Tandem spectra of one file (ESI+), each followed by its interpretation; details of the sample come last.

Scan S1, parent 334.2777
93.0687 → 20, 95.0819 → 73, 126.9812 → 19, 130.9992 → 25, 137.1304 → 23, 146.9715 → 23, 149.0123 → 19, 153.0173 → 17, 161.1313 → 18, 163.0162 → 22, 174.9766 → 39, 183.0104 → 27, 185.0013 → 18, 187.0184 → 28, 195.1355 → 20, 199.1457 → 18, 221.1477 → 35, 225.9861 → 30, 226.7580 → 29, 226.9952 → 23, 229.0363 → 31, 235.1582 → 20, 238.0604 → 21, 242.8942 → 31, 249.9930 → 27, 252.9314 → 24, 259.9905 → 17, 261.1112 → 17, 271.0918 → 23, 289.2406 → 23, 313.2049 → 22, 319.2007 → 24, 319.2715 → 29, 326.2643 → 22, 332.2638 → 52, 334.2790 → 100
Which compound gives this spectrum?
Best ion formula, uncertain: C21H36NO2+. The call may need more than this one scan. It comes off at 1.1 min.

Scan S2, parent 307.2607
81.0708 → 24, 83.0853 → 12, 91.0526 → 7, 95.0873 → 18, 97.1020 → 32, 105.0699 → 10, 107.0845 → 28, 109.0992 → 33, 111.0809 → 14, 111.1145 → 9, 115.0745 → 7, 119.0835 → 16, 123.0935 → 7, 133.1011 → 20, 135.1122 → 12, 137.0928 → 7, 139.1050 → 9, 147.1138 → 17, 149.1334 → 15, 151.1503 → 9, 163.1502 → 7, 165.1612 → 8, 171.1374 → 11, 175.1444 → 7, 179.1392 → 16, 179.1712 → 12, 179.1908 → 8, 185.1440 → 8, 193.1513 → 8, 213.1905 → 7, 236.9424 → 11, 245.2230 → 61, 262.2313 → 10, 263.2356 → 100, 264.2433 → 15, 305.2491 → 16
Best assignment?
Best ion formula, uncertain: C20H35O2+. It comes off at 1.2 min.
Peak formulas, by exact mass: 81.0708: C6H9+; 83.0853: C6H11+; 91.0526: C7H7+; 97.1020: C7H13+; 105.0699: C8H9+; 107.0845: C8H11+; 111.0809: C7H11O+; 115.0745: C6H11O2+; 133.1011: C10H13+; 149.1334: C11H17+; 171.1374: C10H19O2+; 263.2356: C18H31O+ (loss of C2H4O)

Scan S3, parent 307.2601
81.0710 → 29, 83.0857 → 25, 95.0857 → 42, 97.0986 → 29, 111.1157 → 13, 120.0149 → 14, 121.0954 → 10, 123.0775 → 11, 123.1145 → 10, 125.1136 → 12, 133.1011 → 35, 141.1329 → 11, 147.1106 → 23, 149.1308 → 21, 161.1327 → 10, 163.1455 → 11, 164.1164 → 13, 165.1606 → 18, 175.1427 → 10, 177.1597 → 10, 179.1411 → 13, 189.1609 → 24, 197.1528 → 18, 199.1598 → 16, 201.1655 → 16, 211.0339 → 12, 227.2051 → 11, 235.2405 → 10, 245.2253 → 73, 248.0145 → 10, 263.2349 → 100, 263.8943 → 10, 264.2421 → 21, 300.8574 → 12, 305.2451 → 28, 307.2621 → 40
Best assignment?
Composition C20H35O2+; not identified further. A better scan would help confirm this. It comes off at 1.2 min.
Peak formulas, by exact mass: 81.0710: C6H9+; 83.0857: C6H11+; 95.0857: C7H11+; 111.1157: C8H15+; 133.1011: C10H13+; 149.1308: C11H17+; 161.1327: C12H17+; 179.1411: C12H19O+; 197.1528: C12H21O2+; 235.2405: C17H31+ (loss of C3H4O2); 245.2253: C18H29+ (loss of C2H6O2); 263.2349: C18H31O+ (loss of C2H4O); 307.2621: precursor

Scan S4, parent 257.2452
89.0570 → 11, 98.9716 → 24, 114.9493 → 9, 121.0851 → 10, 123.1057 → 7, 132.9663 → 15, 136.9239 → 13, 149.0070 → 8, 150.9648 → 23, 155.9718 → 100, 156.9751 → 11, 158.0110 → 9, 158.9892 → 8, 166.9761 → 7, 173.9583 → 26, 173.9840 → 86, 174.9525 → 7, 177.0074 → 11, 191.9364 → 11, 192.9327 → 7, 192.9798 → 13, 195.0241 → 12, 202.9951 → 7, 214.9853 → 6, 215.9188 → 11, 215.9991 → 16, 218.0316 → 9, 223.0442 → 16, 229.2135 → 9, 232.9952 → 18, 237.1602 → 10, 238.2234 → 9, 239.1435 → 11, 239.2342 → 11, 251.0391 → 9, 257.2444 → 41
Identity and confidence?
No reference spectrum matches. No formula scored well. Precursor loses H2O to 239.2342. It comes off at 1.3 min.

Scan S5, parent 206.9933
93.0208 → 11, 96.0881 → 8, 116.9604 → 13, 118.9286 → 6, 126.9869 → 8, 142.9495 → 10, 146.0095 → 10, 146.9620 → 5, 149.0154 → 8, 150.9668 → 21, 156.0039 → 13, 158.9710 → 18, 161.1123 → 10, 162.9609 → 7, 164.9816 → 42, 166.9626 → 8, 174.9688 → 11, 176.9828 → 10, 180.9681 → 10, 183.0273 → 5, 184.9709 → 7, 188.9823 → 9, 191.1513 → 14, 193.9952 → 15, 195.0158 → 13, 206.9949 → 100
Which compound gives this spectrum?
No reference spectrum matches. No formula scored well. Precursor loses H2O to 188.9823, CH2O to 176.9828, C2H2O to 164.9816. It comes off at 1.3 min.

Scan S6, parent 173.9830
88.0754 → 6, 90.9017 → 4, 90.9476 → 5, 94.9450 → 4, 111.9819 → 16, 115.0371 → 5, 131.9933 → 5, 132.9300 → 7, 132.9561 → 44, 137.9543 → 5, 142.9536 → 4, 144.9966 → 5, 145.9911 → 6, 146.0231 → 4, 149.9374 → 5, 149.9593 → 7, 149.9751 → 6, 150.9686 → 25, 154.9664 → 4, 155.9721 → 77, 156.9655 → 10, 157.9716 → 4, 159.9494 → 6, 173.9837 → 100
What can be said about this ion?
Reads as inorganic or metal-containing ion. It comes off at 1.4 min.

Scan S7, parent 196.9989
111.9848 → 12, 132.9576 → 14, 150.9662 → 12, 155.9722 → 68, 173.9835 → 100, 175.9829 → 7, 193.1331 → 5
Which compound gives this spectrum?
Reads as inorganic or metal-containing ion. It comes off at 1.4 min.

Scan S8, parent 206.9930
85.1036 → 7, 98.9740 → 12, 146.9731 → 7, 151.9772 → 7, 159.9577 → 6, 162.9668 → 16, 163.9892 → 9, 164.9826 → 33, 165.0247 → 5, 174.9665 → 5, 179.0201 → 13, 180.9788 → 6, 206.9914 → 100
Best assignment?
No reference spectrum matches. No formula scored well. Precursor loses CH4O to 174.9665, C2H2O to 164.9826, C2H4O2 to 146.9731. It comes off at 1.4 min.

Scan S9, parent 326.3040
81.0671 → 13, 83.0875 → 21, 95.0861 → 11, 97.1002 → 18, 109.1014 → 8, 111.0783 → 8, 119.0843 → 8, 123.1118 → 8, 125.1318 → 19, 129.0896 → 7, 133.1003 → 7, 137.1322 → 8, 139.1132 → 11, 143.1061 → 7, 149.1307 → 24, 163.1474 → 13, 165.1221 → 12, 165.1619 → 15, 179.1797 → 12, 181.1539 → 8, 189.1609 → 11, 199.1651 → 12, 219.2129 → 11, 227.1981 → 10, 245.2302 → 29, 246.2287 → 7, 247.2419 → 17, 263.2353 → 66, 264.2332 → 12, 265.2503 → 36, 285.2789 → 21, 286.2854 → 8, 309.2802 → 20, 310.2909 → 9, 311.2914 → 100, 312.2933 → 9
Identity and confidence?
Composition C20H40NO2+; not identified further. It comes off at 1.4 min.
Peak formulas, by exact mass: 95.0861: C7H11+; 97.1002: C7H13+; 109.1014: C8H13+; 119.0843: C9H11+; 125.1318: C9H17+; 129.0896: C7H13O2+; 133.1003: C10H13+; 137.1322: C10H17+; 139.1132: C9H15O+; 143.1061: C8H15O2+; 149.1307: C11H17+; 163.1474: C12H19+; 165.1619: C12H21+; 179.1797: C13H23+; 227.1981: C14H27O2+ (loss of C6H13N); 247.2419: C18H31+ (loss of C2H9NO2); 263.2353: C18H31O+ (loss of C2H9NO); 264.2332: C17H30NO+ (loss of C3H10O); 265.2503: C18H33O+ (loss of C2H7NO); 285.2789: C18H37O2+ (loss of C2H3N); 309.2802: C20H37O2+ (loss of NH3)

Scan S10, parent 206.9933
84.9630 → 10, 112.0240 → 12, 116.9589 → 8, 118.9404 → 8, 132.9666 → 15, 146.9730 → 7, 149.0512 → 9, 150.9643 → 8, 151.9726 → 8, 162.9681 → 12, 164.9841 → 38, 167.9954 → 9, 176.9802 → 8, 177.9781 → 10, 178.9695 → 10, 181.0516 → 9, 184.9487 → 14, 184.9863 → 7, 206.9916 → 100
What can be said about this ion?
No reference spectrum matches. No formula scored well. Precursor loses C2H2O to 164.9841, C2H4O2 to 146.9730. It comes off at 1.4 min.

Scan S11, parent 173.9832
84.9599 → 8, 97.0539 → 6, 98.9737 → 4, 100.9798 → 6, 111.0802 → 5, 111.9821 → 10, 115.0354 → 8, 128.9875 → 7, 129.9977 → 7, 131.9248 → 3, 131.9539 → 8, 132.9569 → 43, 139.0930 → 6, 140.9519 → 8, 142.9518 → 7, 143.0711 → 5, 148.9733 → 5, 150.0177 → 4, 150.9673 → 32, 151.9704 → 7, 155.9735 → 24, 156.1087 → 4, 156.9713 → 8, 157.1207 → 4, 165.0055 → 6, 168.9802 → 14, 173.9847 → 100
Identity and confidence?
Reads as inorganic or metal-containing ion. A better scan would help confirm this. It comes off at 1.4 min.

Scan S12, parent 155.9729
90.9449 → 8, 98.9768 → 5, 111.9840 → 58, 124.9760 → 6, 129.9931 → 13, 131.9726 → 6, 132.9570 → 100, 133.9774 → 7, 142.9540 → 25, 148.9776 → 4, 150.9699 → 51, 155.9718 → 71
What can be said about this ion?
Reads as inorganic or metal-containing ion. It comes off at 1.4 min.

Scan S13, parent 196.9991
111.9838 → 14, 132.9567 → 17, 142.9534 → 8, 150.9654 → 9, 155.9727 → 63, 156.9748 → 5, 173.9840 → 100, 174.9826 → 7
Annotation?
Reads as inorganic or metal-containing ion. It comes off at 1.4 min.

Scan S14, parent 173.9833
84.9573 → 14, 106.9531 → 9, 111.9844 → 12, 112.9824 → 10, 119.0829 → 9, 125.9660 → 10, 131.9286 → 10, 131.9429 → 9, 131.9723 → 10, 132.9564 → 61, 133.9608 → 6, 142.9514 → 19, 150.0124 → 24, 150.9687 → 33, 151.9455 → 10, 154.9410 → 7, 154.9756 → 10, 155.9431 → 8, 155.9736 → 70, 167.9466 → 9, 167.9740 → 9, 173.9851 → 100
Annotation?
Reads as inorganic or metal-containing ion. It comes off at 1.4 min.

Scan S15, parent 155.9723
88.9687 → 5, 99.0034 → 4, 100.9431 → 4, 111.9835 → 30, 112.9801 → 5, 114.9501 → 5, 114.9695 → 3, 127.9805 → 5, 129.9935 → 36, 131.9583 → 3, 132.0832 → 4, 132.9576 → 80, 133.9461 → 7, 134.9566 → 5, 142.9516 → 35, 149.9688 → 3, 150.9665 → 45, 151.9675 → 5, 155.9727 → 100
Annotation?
Reads as inorganic or metal-containing ion. It comes off at 1.4 min.

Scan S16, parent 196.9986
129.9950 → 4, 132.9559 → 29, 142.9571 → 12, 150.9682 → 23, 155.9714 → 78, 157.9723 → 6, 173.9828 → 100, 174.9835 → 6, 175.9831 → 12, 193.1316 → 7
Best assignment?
Reads as inorganic or metal-containing ion. It comes off at 1.4 min.

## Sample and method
Mass spectrometer: maXis
Run type: blank
Project: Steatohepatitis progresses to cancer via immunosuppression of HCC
